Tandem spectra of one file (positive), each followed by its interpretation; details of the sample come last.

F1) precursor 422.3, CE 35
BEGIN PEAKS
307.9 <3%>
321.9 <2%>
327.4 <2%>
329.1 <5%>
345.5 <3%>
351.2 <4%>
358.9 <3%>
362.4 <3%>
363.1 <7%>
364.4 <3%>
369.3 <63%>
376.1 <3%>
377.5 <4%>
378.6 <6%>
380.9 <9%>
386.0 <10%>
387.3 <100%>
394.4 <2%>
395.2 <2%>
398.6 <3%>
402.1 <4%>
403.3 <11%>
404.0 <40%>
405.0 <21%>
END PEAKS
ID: Best ion formula, uncertain: C24H40NO5+. The call may need more than this one scan. Elutes at 3390 s.

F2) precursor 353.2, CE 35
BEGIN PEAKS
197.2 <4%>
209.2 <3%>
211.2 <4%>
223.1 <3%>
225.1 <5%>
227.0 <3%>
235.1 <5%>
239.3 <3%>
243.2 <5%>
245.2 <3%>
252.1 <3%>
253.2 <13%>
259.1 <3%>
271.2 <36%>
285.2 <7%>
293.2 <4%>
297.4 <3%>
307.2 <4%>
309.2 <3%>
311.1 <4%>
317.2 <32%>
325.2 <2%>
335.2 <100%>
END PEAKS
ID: Best ion formula, uncertain: C24H33O2+. The call may need more than this one scan. Elutes at 3401 s.

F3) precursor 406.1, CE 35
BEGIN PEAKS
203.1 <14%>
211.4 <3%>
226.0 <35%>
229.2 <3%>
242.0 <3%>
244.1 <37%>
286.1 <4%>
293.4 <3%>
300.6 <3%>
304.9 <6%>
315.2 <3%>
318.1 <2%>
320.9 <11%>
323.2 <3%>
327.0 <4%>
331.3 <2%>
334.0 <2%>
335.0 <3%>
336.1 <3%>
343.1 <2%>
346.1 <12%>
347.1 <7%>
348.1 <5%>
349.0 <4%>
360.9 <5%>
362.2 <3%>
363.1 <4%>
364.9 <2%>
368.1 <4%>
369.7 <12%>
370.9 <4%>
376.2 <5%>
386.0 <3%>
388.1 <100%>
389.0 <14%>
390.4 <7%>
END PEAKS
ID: Best ion formula, uncertain: C14H25NNaO11+. The call may need more than this one scan. Elutes at 442 s.

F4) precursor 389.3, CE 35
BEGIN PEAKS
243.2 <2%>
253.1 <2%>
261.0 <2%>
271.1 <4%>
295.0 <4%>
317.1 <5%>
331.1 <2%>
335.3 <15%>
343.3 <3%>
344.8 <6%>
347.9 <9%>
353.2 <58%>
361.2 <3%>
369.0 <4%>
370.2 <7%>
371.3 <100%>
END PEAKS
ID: Best ion formula, uncertain: C24H37O4+. The call may need more than this one scan. Elutes at 3426 s.

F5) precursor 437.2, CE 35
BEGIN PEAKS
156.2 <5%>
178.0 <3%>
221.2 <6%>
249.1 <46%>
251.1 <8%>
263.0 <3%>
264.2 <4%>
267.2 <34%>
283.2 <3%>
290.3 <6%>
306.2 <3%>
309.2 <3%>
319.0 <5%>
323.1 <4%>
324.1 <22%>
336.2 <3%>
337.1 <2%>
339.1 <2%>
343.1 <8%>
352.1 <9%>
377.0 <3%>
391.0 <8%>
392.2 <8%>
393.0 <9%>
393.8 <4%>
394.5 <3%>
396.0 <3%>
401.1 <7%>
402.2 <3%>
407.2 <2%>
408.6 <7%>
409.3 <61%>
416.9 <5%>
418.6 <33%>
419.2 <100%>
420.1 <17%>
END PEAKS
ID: Best ion formula, uncertain: C21H34NaO8+. The call may need more than this one scan. Elutes at 2180 s.

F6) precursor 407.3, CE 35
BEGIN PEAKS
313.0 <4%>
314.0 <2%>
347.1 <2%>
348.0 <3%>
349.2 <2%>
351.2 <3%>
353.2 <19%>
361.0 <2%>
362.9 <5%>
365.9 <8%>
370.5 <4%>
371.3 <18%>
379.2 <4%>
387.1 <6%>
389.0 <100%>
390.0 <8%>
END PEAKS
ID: Best ion formula, uncertain: C24H39O5+. The call may need more than this one scan. Elutes at 3430 s.

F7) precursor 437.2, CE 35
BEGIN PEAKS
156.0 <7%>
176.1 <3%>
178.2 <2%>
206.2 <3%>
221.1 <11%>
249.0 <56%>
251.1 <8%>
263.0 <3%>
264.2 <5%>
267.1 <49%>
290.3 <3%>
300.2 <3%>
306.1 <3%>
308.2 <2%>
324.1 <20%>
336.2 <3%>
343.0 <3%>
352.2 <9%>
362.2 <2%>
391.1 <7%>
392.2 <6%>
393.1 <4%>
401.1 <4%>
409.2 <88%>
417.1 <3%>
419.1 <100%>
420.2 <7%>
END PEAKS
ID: Best ion formula, uncertain: C21H34NaO8+. The call may need more than this one scan. Elutes at 2107 s.

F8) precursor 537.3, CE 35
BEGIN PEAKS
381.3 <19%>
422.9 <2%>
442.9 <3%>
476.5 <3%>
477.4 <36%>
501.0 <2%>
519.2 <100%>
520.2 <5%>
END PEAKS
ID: Best ion formula, uncertain: C33H46O4P+. The call may need more than this one scan. Elutes at 1158 s.

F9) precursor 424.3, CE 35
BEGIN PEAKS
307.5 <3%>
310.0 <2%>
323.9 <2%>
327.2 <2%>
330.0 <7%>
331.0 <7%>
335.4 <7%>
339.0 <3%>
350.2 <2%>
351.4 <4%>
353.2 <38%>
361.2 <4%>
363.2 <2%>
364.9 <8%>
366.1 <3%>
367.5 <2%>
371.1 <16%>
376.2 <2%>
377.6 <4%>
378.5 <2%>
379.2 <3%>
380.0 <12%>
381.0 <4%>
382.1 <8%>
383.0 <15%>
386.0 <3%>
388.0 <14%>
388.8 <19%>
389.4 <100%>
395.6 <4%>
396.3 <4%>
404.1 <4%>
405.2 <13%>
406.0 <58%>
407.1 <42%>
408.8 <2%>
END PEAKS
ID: Best ion formula, uncertain: C24H42NO5+. The call may need more than this one scan. Elutes at 3420 s.

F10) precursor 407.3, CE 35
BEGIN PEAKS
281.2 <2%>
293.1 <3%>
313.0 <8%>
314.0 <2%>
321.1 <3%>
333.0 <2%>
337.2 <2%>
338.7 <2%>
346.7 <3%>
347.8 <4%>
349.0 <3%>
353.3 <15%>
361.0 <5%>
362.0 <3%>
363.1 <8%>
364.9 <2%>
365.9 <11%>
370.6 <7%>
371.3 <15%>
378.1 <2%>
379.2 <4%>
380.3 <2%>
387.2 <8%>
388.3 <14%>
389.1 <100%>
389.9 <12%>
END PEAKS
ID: Best ion formula, uncertain: C24H39O5+. The call may need more than this one scan. Elutes at 3432 s.

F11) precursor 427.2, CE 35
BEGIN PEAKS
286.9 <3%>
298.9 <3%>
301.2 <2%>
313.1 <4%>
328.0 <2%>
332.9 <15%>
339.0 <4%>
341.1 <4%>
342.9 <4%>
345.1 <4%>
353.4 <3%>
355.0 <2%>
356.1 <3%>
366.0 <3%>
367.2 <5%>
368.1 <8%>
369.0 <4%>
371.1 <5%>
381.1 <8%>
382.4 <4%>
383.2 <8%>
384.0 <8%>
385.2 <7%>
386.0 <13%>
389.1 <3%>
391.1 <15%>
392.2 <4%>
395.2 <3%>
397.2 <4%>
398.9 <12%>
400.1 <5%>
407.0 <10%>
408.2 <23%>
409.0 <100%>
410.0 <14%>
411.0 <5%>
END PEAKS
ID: Best ion formula, uncertain: C24H36NaO5+. The call may need more than this one scan. Elutes at 3394 s.

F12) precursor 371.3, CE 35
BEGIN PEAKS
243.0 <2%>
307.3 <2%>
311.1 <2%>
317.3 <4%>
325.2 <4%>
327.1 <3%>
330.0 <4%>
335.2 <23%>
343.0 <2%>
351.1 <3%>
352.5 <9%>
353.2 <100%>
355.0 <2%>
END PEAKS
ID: Best ion formula, uncertain: C24H35O3+. The call may need more than this one scan. Elutes at 3422 s.

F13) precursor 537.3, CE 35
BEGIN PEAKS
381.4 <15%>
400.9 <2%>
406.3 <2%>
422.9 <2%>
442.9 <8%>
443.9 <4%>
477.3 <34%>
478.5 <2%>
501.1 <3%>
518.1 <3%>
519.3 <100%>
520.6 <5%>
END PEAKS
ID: Best ion formula, uncertain: C33H46O4P+. The call may need more than this one scan. Elutes at 1020 s.

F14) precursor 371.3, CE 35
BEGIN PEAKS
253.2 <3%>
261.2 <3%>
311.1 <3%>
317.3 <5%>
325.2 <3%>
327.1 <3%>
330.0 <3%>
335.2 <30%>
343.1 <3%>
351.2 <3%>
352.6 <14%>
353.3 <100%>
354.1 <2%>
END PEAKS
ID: Best ion formula, uncertain: C24H35O3+. The call may need more than this one scan. Elutes at 3414 s.

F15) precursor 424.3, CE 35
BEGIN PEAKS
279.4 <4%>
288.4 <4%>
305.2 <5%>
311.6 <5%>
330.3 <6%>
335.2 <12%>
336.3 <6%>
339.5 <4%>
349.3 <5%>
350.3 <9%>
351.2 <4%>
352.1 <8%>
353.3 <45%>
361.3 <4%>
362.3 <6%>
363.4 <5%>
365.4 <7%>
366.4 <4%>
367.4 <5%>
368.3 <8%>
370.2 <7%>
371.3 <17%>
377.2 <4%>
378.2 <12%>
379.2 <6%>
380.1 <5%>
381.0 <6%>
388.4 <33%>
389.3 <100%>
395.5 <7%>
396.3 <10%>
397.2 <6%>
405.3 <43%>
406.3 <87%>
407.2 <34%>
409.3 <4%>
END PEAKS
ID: Best ion formula, uncertain: C24H42NO5+. The call may need more than this one scan. Elutes at 3483 s.

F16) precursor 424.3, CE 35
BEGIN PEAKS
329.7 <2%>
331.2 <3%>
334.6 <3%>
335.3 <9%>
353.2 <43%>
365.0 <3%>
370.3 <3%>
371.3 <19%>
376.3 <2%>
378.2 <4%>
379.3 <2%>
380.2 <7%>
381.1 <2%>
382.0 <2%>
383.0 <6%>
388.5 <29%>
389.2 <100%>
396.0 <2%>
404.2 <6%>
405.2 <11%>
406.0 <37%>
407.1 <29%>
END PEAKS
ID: Best ion formula, uncertain: C24H42NO5+. The call may need more than this one scan. Elutes at 3413 s.

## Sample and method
Organism: Homo sapiens
Acquired on: Thermo LTQ XL
Fraction: gel slice 12
Treatment: exercise on treadmill
Material: sweat
Method: gel loaded with 175ug_Peptide
This injection: chromatography: Reversed phase; Easy-Spray PepMap 50µm x 150µm, 100Å, 2µm
Title: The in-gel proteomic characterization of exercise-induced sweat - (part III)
